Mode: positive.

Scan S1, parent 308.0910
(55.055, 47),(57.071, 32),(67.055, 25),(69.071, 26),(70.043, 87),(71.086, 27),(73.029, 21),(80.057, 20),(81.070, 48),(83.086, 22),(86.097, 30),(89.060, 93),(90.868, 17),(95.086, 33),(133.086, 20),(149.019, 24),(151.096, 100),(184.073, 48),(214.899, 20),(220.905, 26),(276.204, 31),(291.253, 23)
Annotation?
By mass alone: 95.086 C7H11+, 89.060 C4H9O2+, 86.097 C5H12N+, 83.086 C6H11+, 81.070 C6H9+, 73.029 C3H5O2+, 71.086 C5H11+, 69.071 C5H9+, 67.055 C5H7+, 57.071 C4H9+, 55.055 C4H7+. Commonly read as 89.060 (polyethylene glycol unit), though other structures fit. Observed at 406 s.

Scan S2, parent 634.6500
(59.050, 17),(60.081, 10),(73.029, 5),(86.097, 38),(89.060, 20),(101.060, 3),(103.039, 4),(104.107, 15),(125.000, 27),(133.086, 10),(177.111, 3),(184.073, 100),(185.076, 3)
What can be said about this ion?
By mass alone: 104.107 C5H14NO+, 89.060 C4H9O2+, 86.097 C5H12N+, 60.081 C3H10N+, 59.050 C3H7O+. Commonly read as 89.060 (polyethylene glycol unit), though other structures fit. Observed at 406 s.

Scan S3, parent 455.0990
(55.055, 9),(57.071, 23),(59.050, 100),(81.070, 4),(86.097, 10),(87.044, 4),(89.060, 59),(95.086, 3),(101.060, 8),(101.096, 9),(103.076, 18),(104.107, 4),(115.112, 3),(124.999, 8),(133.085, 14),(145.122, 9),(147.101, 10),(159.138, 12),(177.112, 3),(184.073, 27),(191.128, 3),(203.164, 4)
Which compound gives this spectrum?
By mass alone: 89.060 C4H9O2+, 86.097 C5H12N+, 59.050 C3H7O+, 57.071 C4H9+, 55.055 C4H7+. Commonly read as 89.060 (polyethylene glycol unit), though other structures fit. Observed at 406 s.

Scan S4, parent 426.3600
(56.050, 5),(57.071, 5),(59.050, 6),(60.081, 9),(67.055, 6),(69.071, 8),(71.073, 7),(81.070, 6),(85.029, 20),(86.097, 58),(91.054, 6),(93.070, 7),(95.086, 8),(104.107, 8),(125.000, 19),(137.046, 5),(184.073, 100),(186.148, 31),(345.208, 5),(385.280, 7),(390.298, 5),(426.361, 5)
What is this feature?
By mass alone: 104.107 C5H14NO+, 95.086 C7H11+, 93.070 C7H9+, 91.054 C7H7+, 86.097 C5H12N+, 85.029 C4H5O2+, 81.070 C6H9+, 69.071 C5H9+, 67.055 C5H7+, 60.081 C3H10N+, 59.050 C3H7O+, 57.071 C4H9+, 56.050 C3H6N+. Commonly read as 85.029 (the acylcarnitine marker), though other structures fit. Observed at 407 s.

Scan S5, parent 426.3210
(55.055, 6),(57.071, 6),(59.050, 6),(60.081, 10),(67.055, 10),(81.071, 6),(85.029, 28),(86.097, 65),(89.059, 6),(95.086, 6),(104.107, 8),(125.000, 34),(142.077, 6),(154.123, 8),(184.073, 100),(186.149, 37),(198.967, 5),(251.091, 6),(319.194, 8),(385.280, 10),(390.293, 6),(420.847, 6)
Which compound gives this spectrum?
By mass alone: 104.107 C5H14NO+, 95.086 C7H11+, 89.059 C4H9O2+, 86.097 C5H12N+, 85.029 C4H5O2+, 81.071 C6H9+, 67.055 C5H7+, 60.081 C3H10N+, 59.050 C3H7O+, 57.071 C4H9+, 55.055 C4H7+. Commonly read as 85.029 (the acylcarnitine marker), though other structures fit. Observed at 407 s.

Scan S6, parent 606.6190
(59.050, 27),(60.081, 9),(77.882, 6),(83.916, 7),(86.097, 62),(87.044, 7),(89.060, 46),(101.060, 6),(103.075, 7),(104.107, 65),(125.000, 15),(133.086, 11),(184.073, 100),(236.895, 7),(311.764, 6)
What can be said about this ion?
By mass alone: 104.107 C5H14NO+, 89.060 C4H9O2+, 87.044 C4H7O2+, 86.097 C5H12N+, 60.081 C3H10N+, 59.050 C3H7O+. Commonly read as 104.107 (choline), 89.060 (polyethylene glycol unit), though other structures fit. Observed at 406 s.

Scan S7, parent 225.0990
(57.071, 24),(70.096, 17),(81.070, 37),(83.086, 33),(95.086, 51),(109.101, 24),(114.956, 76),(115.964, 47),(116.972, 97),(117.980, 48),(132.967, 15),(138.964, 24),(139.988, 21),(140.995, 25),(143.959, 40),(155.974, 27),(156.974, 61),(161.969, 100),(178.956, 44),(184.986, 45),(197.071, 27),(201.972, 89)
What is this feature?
Reads as inorganic or metal-containing ion. A better scan would help confirm this. Observed at 406 s.

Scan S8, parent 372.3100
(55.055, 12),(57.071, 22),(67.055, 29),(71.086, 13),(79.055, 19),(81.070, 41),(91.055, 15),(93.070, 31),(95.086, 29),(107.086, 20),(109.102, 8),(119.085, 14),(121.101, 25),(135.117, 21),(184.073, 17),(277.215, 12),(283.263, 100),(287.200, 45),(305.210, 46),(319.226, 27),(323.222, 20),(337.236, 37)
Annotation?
Best ion formula, uncertain: C21H42NO4+. Observed at 407 s.
Assigned peaks: m/z 55.055 C4H7+; m/z 57.071 C4H9+; m/z 67.055 C5H7+; m/z 71.086 C5H11+; m/z 79.055 C6H7+; m/z 81.070 C6H9+; m/z 91.055 C7H7+; m/z 93.070 C7H9+; m/z 95.086 C7H11+; m/z 107.086 C8H11+; m/z 109.102 C8H13+; m/z 119.085 C9H11+; m/z 121.101 C9H13+; m/z 135.117 C10H15+; m/z 277.215 C18H29O2+ (loss of C3H13NO2); m/z 283.263 C18H35O2+ (loss of C3H7NO2)

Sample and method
Sample origin: Papio
Acquired on: Q Exactive
Study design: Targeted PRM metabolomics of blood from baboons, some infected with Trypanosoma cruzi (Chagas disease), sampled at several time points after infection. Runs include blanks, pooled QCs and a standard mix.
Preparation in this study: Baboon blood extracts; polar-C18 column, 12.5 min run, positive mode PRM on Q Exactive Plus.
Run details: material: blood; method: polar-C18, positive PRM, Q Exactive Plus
Data set: Massive UTEP BB Pos PRM 04192019
